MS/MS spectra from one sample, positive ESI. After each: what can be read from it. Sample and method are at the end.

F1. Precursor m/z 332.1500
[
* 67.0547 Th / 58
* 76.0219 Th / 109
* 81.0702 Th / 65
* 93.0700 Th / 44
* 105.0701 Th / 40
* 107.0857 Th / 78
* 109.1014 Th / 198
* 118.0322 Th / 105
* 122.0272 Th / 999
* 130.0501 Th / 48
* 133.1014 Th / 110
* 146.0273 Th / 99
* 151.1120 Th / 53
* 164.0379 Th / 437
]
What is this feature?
Low-mass fragments fit 151.1120 C10H15O+, 133.1014 C10H13+, 109.1014 C8H13+, 107.0857 C8H11+, 81.0702 C6H9+, 67.0547 C5H7+. Formula: undetermined. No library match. Retention time: 224 s.

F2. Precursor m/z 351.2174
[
* 55.0548 Th / 217 C4H7+
* 60.0814 Th / 322
* 67.0547 Th / 218 C5H7+
* 69.0703 Th / 243 C5H9+
* 79.0545 Th / 270 C6H7+
* 81.0702 Th / 472 C6H9+
* 85.0287 Th / 999 C4H5O2+
* 93.0700 Th / 433 C7H9+
* 95.0857 Th / 412 C7H11+
* 105.0700 Th / 318 C8H9+
* 107.0858 Th / 423 C8H11+
* 109.1013 Th / 265 C8H13+
* 119.0857 Th / 335 C9H11+
* 121.1014 Th / 381 C9H13+
* 131.0857 Th / 284 C10H11+
* 133.1013 Th / 326 C10H13+
* 145.1014 Th / 290 C11H13+
* 147.1171 Th / 248 C11H15+
* 149.0964 Th / 582 C10H13O+
* 159.1172 Th / 229 C12H15+
* 171.1170 Th / 216 C13H15+
* 175.1121 Th / 236 C12H15O+
* 223.0607 Th / 253 C11H11O5+
* 287.2009 Th / 246 C19H27O2+ (loss of CH2O2 + H2O)
* 297.1854 Th / 381 C20H25O2+ (loss of 3 H2O)
* 315.1962 Th / 531 C20H27O3+ (loss of 2 H2O)
* 333.2065 Th / 411 C20H29O4+ (loss of H2O)
* 351.2173 Th / 407 C20H31O5+ (precursor)
]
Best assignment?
Ion C20H31O5+, likely [M+H]+ of C20H30O5; structure open. Retention time: 225 s.

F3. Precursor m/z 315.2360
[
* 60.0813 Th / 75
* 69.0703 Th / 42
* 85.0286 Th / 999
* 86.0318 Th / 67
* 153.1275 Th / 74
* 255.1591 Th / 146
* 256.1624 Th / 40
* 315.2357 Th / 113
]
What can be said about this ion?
The ion is C17H32NO4+. The selected precursor is its M+1 isotope peak. Retention time: 225 s.

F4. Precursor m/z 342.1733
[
* 60.0813 Th / 44 C3H10N+
* 85.0286 Th / 999 C4H5O2+
* 181.0683 Th / 220 C10H13OS+
* 199.0789 Th / 469 C10H15O2S+
* 283.0997 Th / 294 C14H19O4S+ (loss of C3H9N)
* 342.1736 Th / 307 C17H28NO4S+ (precursor)
]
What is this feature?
Best ion formula, uncertain: C17H28NO4S+. This ion alone may not settle the call. Retention time: 226 s.

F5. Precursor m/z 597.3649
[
* 81.0701 Th / 120 C6H9+
* 84.0446 Th / 184
* 95.0856 Th / 189 C7H11+
* 107.0856 Th / 131 C8H11+
* 109.1013 Th / 112 C8H13+
* 113.0961 Th / 121 C7H13O+
* 121.1013 Th / 117 C9H13+
* 126.0551 Th / 766
* 129.0911 Th / 253 C7H13O2+
* 133.1012 Th / 107 C10H13+
* 135.1169 Th / 146 C10H15+
* 138.0551 Th / 368
* 145.1013 Th / 193 C11H13+
* 147.1169 Th / 117 C11H15+
* 159.1170 Th / 160 C12H15+
* 161.1327 Th / 139 C12H17+
* 168.0658 Th / 135
* 186.0763 Th / 135
* 204.0869 Th / 756
* 213.1640 Th / 139 C16H21+
* 215.1798 Th / 133 C16H23+
* 227.1797 Th / 156 C17H23+
* 241.1953 Th / 126 C18H25+
* 253.1953 Th / 216 C19H25+
* 323.2731 Th / 136 C24H35+
* 349.2894 Th / 301
* 367.3001 Th / 343 C26H39O+
* 385.3105 Th / 999 C26H41O2+
]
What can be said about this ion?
Best ion formula, uncertain: C32H53O10+. Class: Steroids and steroid derivatives. Retention time: 226 s.

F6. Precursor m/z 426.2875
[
* 60.0813 Th / 159 C3H10N+
* 67.0546 Th / 69 C5H7+
* 69.0703 Th / 58 C5H9+
* 71.0859 Th / 406 C5H11+
* 79.0545 Th / 196 C6H7+
* 81.0701 Th / 150 C6H9+
* 83.0857 Th / 73 C6H11+
* 85.0286 Th / 171 C4H5O2+
* 91.0544 Th / 155 C7H7+
* 93.0700 Th / 76 C7H9+
* 95.0856 Th / 99 C7H11+
* 99.0806 Th / 642 C6H11O+
* 105.0700 Th / 67 C8H9+
* 107.0856 Th / 253 C8H11+
* 109.1013 Th / 63 C8H13+
* 117.0700 Th / 55 C9H9+
* 119.0856 Th / 59 C9H11+
* 121.1013 Th / 88 C9H13+
* 123.1170 Th / 45 C9H15+
* 131.0855 Th / 80 C10H11+
* 133.1013 Th / 51 C10H13+
* 135.1169 Th / 46 C10H15+
* 144.1021 Th / 79 C7H14NO2+
* 145.1013 Th / 50 C11H13+
* 149.0963 Th / 64 C10H13O+
* 205.1591 Th / 41 C14H21O+
* 223.1694 Th / 108 C14H23O2+
* 426.2857 Th / 999 C23H40NO6+ (precursor)
]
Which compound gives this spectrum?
Tentatively the lipid CAR 16:3;O2 (C23H39NO6, [M+H]+). Retention time: 227 s.

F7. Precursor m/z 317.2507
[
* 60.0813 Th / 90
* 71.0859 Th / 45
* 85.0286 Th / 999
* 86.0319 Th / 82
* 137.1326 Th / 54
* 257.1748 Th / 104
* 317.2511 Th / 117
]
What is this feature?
Best ion formula, uncertain: C17H34NO4+. The selected precursor is its M+1 isotope peak. Retention time: 228 s.

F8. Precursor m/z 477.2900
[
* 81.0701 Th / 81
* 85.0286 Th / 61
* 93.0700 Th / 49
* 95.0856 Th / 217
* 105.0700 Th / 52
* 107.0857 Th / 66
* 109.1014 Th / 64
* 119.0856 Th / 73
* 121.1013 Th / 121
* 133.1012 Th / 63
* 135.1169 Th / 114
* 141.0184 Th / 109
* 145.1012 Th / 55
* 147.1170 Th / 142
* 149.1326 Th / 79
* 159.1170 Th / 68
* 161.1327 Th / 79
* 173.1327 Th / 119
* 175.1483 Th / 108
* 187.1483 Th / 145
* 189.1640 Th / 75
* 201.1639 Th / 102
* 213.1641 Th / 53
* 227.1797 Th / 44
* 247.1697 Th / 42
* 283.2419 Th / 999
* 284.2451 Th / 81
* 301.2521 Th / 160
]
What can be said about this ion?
Low-mass fragments fit 173.1327 C13H17+, 161.1327 C12H17+, 159.1170 C12H15+, 149.1326 C11H17+, 147.1170 C11H15+, 145.1012 C11H13+, 135.1169 C10H15+, 133.1012 C10H13+, 121.1013 C9H13+, 119.0856 C9H11+, 109.1014 C8H13+, 107.0857 C8H11+, 105.0700 C8H9+, 95.0856 C7H11+, 85.0286 C4H5O2+, 81.0701 C6H9+. Formula: undetermined. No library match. Retention time: 229 s.

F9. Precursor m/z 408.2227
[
* 81.0701 Th / 256 C6H9+
* 95.0857 Th / 175 C7H11+
* 137.1326 Th / 572 C10H17+
* 155.1432 Th / 999 C10H19O+
* 197.1536 Th / 49 C12H21O2+
* 215.1646 Th / 408 C12H23O3+
]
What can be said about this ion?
Ion C18H34NO9+, likely [M+NH4]+ of C18H30O9; structure open. Retention time: 229 s.

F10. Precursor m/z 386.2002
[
* 60.0813 Th / 160 C3H10N+
* 67.0547 Th / 162 C5H7+
* 69.0703 Th / 360 C5H9+
* 79.0545 Th / 99 C6H7+
* 81.0701 Th / 272 C6H9+
* 85.0286 Th / 999 C4H5O2+
* 88.0394 Th / 166 C3H6NO2+
* 93.0700 Th / 192 C7H9+
* 95.0856 Th / 251 C7H11+
* 105.0700 Th / 107 C8H9+
* 107.0857 Th / 144 C8H11+
* 109.1013 Th / 164 C8H13+
* 114.0551 Th / 426 C5H8NO2+
* 119.0857 Th / 131 C9H11+
* 121.1012 Th / 162 C9H13+
* 122.0271 Th / 135 C3H8NO2S+
* 131.0856 Th / 121 C10H11+
* 133.1012 Th / 128 C10H13+
* 142.0500 Th / 158 C6H8NO3+
* 160.0607 Th / 819 C6H10NO4+
* 163.1484 Th / 109 C12H19+
* 164.0377 Th / 106 C5H10NO3S+
* 187.1482 Th / 95 C14H19+
* 189.1639 Th / 114 C14H21+
* 262.1621 Th / 101 C16H24NS+
* 308.1674 Th / 206 C17H26NO2S+ (loss of C2H6O3)
* 322.1835 Th / 231 C18H28NO2S+ (loss of CH2O2 + H2O)
* 368.1890 Th / 93 C19H30NO4S+ (loss of H2O)
]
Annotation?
Best ion formula, uncertain: C19H32NO5S+. Retention time: 230 s.

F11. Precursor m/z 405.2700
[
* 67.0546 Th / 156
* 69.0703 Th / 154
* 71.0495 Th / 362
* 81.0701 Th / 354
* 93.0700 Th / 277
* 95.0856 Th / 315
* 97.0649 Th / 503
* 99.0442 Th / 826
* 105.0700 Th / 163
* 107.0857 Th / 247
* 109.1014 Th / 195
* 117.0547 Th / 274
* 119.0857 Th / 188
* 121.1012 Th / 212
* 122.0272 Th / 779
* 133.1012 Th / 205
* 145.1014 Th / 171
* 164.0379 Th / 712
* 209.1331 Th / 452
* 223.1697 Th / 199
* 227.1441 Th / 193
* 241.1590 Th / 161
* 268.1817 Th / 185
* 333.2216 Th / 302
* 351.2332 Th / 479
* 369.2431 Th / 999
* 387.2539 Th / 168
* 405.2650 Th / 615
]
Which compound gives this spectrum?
Low-mass fragments fit 145.1014 C11H13+, 133.1012 C10H13+, 121.1012 C9H13+, 119.0857 C9H11+, 117.0547 C5H9O3+, 109.1014 C8H13+, 107.0857 C8H11+, 105.0700 C8H9+, 95.0856 C7H11+, 93.0700 C7H9+, 81.0701 C6H9+, 71.0495 C4H7O+, 69.0703 C5H9+, 67.0546 C5H7+. Formula: undetermined. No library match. Retention time: 231 s.

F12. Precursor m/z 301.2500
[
* 67.0546 Th / 187 C5H7+
* 69.0703 Th / 364 C5H9+
* 81.0701 Th / 457 C6H9+
* 85.0286 Th / 725
* 93.0700 Th / 295 C7H9+
* 95.0857 Th / 669 C7H11+
* 107.0856 Th / 311 C8H11+
* 109.1013 Th / 429 C8H13+
* 115.0755 Th / 349
* 119.0857 Th / 274 C9H11+
* 121.1013 Th / 327 C9H13+
* 133.1013 Th / 382 C10H13+
* 135.1169 Th / 429 C10H15+
* 145.1013 Th / 254 C11H13+
* 147.1170 Th / 314 C11H15+
* 149.1327 Th / 256 C11H17+
* 151.1120 Th / 250 C10H15O+
* 159.1171 Th / 222 C12H15+
* 161.1327 Th / 239 C12H17+
* 173.1328 Th / 218 C13H17+
* 175.1483 Th / 269 C13H19+
* 187.1483 Th / 382 C14H19+
* 189.1639 Th / 226 C14H21+
* 201.1639 Th / 292 C15H21+
* 247.1694 Th / 382
* 265.1793 Th / 232
* 283.2417 Th / 999 C21H31+ (loss of H2O)
* 301.2523 Th / 525 C21H33O+ (precursor)
]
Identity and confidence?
Best ion formula, uncertain: C21H33O+. Retention time: 231 s.

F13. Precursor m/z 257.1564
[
* 55.0548 Th / 259 C4H7+
* 61.0112 Th / 250 C2H5S+
* 67.0546 Th / 226 C5H7+
* 69.0703 Th / 999 C5H9+
* 79.0545 Th / 116 C6H7+
* 81.0701 Th / 695 C6H9+
* 83.0858 Th / 223 C6H11+
* 85.0108 Th / 234 C4H5S+
* 93.0700 Th / 174 C7H9+
* 95.0857 Th / 844 C7H11+
* 105.0700 Th / 152 C8H9+
* 107.0857 Th / 127 C8H11+
* 109.1013 Th / 196 C8H13+
* 119.0857 Th / 254 C9H11+
* 121.1013 Th / 131 C9H13+
* 123.0806 Th / 95 C8H11O+
* 127.0213 Th / 271 C6H7OS+
* 133.1013 Th / 161 C10H13+
* 135.1169 Th / 260 C10H15+
* 137.1326 Th / 253 C10H17+
* 145.0319 Th / 187 C6H9O2S+
* 147.1170 Th / 148 C11H15+
* 161.1327 Th / 423 C12H17+ (loss of C2H8O2S)
* 169.1048 Th / 909 C10H17S+ (loss of C4H8O2)
* 175.1483 Th / 99 C13H19+ (loss of CH6O2S)
* 183.1205 Th / 131 C11H19S+ (loss of C3H6O2)
* 211.1155 Th / 118 C12H19OS+ (loss of C2H6O)
* 229.1259 Th / 165 C12H21O2S+ (loss of C2H4)
]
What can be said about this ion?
Best ion formula, uncertain: C14H25O2S+. Retention time: 231 s.

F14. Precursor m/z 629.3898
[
* 81.0701 Th / 112 C6H9+
* 95.0856 Th / 111 C7H11+
* 107.0856 Th / 110 C8H11+
* 109.1013 Th / 258 C8H13+
* 121.1013 Th / 84 C9H13+
* 127.1118 Th / 291 C8H15O+
* 135.1169 Th / 91 C10H15+
* 141.0183 Th / 113 C6H5O4+
* 143.1068 Th / 130 C8H15O2+
* 145.1013 Th / 144 C11H13+
* 159.1170 Th / 126 C12H15+
* 161.1327 Th / 99 C12H17+
* 201.1639 Th / 95 C15H21+
* 213.1640 Th / 120 C16H21+
* 215.1799 Th / 84 C16H23+
* 227.1797 Th / 103 C17H23+
* 229.1257 Th / 94
* 253.1951 Th / 267 C19H25+
* 255.2107 Th / 92 C19H27+
* 257.1570 Th / 181
* 281.2259 Th / 95 C21H29+
* 295.2413 Th / 107 C22H31+
* 363.3051 Th / 265
* 381.3156 Th / 999
* 382.3192 Th / 122
* 399.3261 Th / 759 C27H43O2+
* 400.3298 Th / 96
* 417.3366 Th / 145 C27H45O3+
]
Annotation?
Ion C33H57O11+, likely [M+H]+ of C33H56O11; structure open. Class: Steroids and steroid derivatives. Retention time: 231 s.

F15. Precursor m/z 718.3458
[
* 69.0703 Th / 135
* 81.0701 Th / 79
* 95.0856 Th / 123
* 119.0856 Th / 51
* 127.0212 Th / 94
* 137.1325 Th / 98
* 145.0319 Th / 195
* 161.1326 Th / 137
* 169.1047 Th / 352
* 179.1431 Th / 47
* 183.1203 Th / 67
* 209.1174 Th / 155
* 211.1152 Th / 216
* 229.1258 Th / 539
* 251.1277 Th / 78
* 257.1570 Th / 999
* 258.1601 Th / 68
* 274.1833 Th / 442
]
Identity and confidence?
Low-mass fragments fit 161.1326 C12H17+, 137.1325 C10H17+, 119.0856 C9H11+, 95.0856 C7H11+, 81.0701 C6H9+, 69.0703 C5H9+. Formula: undetermined. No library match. Retention time: 232 s.

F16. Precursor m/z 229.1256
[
* 67.0546 Th / 48 C5H7+
* 81.0701 Th / 72 C6H9+
* 85.0108 Th / 192 C4H5S+
* 85.1013 Th / 40 C6H13+
* 87.0265 Th / 72 C4H7S+
* 93.0700 Th / 58 C7H9+
* 99.0264 Th / 62 C5H7S+
* 107.0855 Th / 42 C8H11+
* 109.1013 Th / 40 C8H13+
* 113.0421 Th / 45 C6H9S+
* 123.1170 Th / 59 C9H15+
* 127.0213 Th / 221 C6H7OS+
* 135.1169 Th / 71 C10H15+ (loss of C2H6O2S)
* 140.1435 Th / 165
* 145.0319 Th / 124 C6H9O2S+ (loss of C6H12)
* 147.1169 Th / 62 C11H15+ (loss of CH6O2S)
* 169.1048 Th / 999 C10H17S+ (loss of C2H4O2)
* 170.1082 Th / 44
* 183.1204 Th / 146 C11H19S+ (loss of CH2O2)
* 186.1491 Th / 58
* 211.1153 Th / 90 C12H19OS+ (loss of H2O)
* 229.1257 Th / 471 C12H21O2S+ (precursor)
]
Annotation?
Best ion formula, uncertain: C12H21O2S+. Retention time: 233 s.

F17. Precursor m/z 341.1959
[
* 79.0545 Th / 116 C6H7+
* 81.0701 Th / 194 C6H9+
* 85.0286 Th / 999 C4H5O2+
* 93.0700 Th / 175 C7H9+
* 95.0856 Th / 159 C7H11+
* 105.0700 Th / 122 C8H9+
* 107.0856 Th / 125 C8H11+
* 119.0857 Th / 138 C9H11+
* 131.0857 Th / 156 C10H11+
* 133.1012 Th / 166 C10H13+
* 145.1012 Th / 156 C11H13+
* 157.1015 Th / 131 C12H13+
* 161.0962 Th / 144 C11H13O+
* 161.1328 Th / 135 C12H17+
* 175.1119 Th / 120 C12H15O+
* 185.0963 Th / 140 C13H13O+
* 189.0913 Th / 132
* 203.1068 Th / 257
* 221.1175 Th / 171 C13H17O3+
* 223.1486 Th / 237 C17H19+
* 241.1589 Th / 286 C17H21O+
* 251.1431 Th / 150 C18H19O+ (loss of H10O5)
* 259.1691 Th / 282 C17H23O2+ (loss of CH6O4)
* 269.1536 Th / 523 C18H21O2+ (loss of H8O4)
* 277.1796 Th / 133 C17H25O3+ (loss of CH2O2 + H2O)
* 287.1644 Th / 663 C18H23O3+ (loss of 3 H2O)
* 305.1748 Th / 594 C18H25O4+ (loss of 2 H2O)
* 323.1854 Th / 178 C18H27O5+ (loss of H2O)
]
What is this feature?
Ion C18H29O6+, likely [M+H]+ of C18H28O6; structure open. Retention time: 233 s.

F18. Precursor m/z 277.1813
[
* 55.0548 Th / 245 C4H7+
* 63.0069 Th / 192 CH3O3+
* 67.0546 Th / 305 C5H7+
* 69.0703 Th / 957 C5H9+
* 79.0544 Th / 215 C6H7+
* 81.0701 Th / 800 C6H9+
* 83.0857 Th / 243 C6H11+
* 93.0700 Th / 392 C7H9+
* 95.0856 Th / 860 C7H11+
* 105.0700 Th / 253 C8H9+
* 107.0856 Th / 303 C8H11+
* 109.1013 Th / 238 C8H13+
* 119.0856 Th / 367 C9H11+
* 121.1012 Th / 306 C9H13+
* 129.0170 Th / 298
* 133.1013 Th / 289 C10H13+
* 135.1169 Th / 357 C10H15+
* 137.1326 Th / 356 C10H17+
* 147.0274 Th / 407
* 161.1327 Th / 485 C12H17+
* 171.1002 Th / 999
* 172.1038 Th / 186
* 213.1097 Th / 353
* 231.1204 Th / 806
* 232.1243 Th / 214
* 259.1524 Th / 558
* 260.1547 Th / 208
* 277.1783 Th / 180 C17H25O3+ (precursor)
]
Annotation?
Best ion formula, uncertain: C17H25O3+. This scan alone may not settle the call. Retention time: 233 s.

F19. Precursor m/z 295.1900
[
* 67.0546 Th / 627 C5H7+
* 69.0703 Th / 404 C5H9+
* 71.0859 Th / 421 C5H11+
* 79.0545 Th / 419 C6H7+
* 81.0701 Th / 932 C6H9+
* 83.0857 Th / 391 C6H11+
* 93.0700 Th / 699 C7H9+
* 95.0856 Th / 893 C7H11+
* 98.9754 Th / 421
* 105.0700 Th / 416 C8H9+
* 107.0856 Th / 687 C8H11+
* 109.1013 Th / 639 C8H13+
* 119.0856 Th / 602 C9H11+
* 121.1012 Th / 740 C9H13+
* 131.0856 Th / 422 C10H11+
* 133.1012 Th / 702 C10H13+
* 135.1168 Th / 545 C10H15+
* 145.1012 Th / 621 C11H13+
* 147.1169 Th / 522 C11H15+
* 161.0963 Th / 410 C11H13O+
* 190.9864 Th / 509
* 231.1745 Th / 480 C16H23O+ (loss of CH2O2 + H2O)
* 249.1850 Th / 377 C16H25O2+ (loss of CH2O2)
* 255.2108 Th / 436
* 259.1691 Th / 999 C17H23O2+ (loss of 2 H2O)
* 259.2053 Th / 378
* 277.1796 Th / 677 C17H25O3+ (loss of H2O)
* 277.2158 Th / 918
]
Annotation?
The ion is C17H27O4+. This scan alone may not settle the call. Retention time: 234 s.

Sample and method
Species: Homo sapiens
Mass spectrometer: Q Exactive
Study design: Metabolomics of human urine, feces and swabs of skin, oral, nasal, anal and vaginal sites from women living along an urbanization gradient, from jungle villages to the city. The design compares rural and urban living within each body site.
Material: urine
Clinical group: healthy
Extract: methanol
Method: C18 positive ESI, Q Exactive
Dataset: Amerindians UrbanizationGradient
Keywords: feces, urine, skin, urban
Accession: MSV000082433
